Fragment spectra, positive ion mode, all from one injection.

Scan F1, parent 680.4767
383.142 : 6 "C22H24O4P+",
439.203 : 19 "C26H32O4P+",
495.266 : 61 "C30H40O4P+",
551.327 : 63 "C34H48O4P+",
607.389 : 82 "C38H56O4P+",
663.450 : 100 "C42H64O4P+"
Likely Tris(2,4-di-tert-butylphenyl)phosphate, CC(C)(C)c1ccc(OP(=O)(Oc2ccc(C(C)(C)C)cc2C(C)(C)C)Oc2ccc(C(C)(C)C)cc2C(C)(C)C)c(C(C)(C)C)c1 (C42H63O4P, [M+NH4]+). Likely class: Organic phosphoric acids and derivatives. tR 10.8 min.
Structure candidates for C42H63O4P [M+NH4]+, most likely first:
- Tris(2,4-di-tert-butylphenyl)phosphate, CC(C)(C)c1ccc(OP(=O)(Oc2ccc(C(C)(C)C)cc2C(C)(C)C)Oc2ccc(C(C)(C)C)cc2C(C)(C)C)c(C(C)(C)C)c1 0.73
- tris(3,5-ditert-butylphenyl) phosphate, CC(C)(C)c1cc(OP(=O)(Oc2cc(C(C)(C)C)cc(C(C)(C)C)c2)Oc2cc(C(C)(C)C)cc(C(C)(C)C)c2)cc(C(C)(C)C)c1 0.04
- not listed 0.23

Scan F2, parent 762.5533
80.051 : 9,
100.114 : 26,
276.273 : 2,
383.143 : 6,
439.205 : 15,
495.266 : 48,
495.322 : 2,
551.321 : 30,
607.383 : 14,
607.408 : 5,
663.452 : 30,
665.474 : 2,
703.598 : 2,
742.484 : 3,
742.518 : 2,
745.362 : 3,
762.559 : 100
Fragments with one fitting formula: 100.114 C6H14N+, 80.051 C5H6N+. tR 10.9 min.

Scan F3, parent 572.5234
60.047 : 3,
264.267 : 15 "C18H34N+",
265.250 : 5 "C18H33O+",
270.281 : 5 "C17H36NO+",
282.277 : 34 "C18H36NO+",
300.286 : 13,
506.489 : 3,
518.493 : 5 "C34H64NO2+",
536.497 : 14,
554.510 : 100 "C34H68NO4+",
572.521 : 48 "C34H70NO5+ precursor"
A weak lead: Cer 34:0;O4, C34H69NO5, [M+H]+. tR 10.9 min.

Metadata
Source given for the study: unidentified soil organisms
Acquired on: TripleTOF 5600
Method: positive mode, TripleTOF 5600
Material: soil
Project: Nitrogen deposition soil samples
Accession: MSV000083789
